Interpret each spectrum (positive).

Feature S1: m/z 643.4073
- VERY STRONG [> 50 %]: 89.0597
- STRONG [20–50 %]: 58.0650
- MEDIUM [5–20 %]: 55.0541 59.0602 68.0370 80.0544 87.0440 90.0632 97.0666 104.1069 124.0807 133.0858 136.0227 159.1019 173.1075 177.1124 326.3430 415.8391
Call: Fragments with one fitting formula: 173.1075 C11H13N2+, 159.1019 C8H15O3+, 133.0858 C6H13O3+, 104.1069 C5H14NO+, 89.0597 C4H9O2+, 87.0440 C4H7O2+, 59.0602 C2H7N2+, 58.0650 C3H8N+, 55.0541 C4H7+.

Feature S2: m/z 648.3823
- VERY STRONG [> 50 %]: 89.0596 [C4H9O2+] 90.0629 111.0438 [C6H7O2+] 155.0704 [C8H11O3+]
- STRONG [20–50 %]: 73.0282 [C3H5O2+] 80.0496 83.0494 [C5H7O+] 87.0448 [C4H7O2+] 130.9916 152.0578 157.0853 [C8H13O3+] 202.0774 [C16H10+•] 247.0720 253.0983 255.0895 [C15H13NO3+•] 295.1311 317.1522 [C22H21O2+] 415.4871
Call: Best ion formula, uncertain: C28H58NO15+. This spectrum alone may not be enough to confirm it. (p = 0.58).

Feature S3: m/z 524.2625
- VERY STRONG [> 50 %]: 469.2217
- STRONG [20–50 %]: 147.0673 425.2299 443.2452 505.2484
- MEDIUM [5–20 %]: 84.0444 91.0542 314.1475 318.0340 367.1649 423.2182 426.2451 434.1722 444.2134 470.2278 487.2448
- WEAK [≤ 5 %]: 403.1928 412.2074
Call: Fragments with one fitting formula: 91.0542 C7H7+, 84.0444 C4H6NO+.
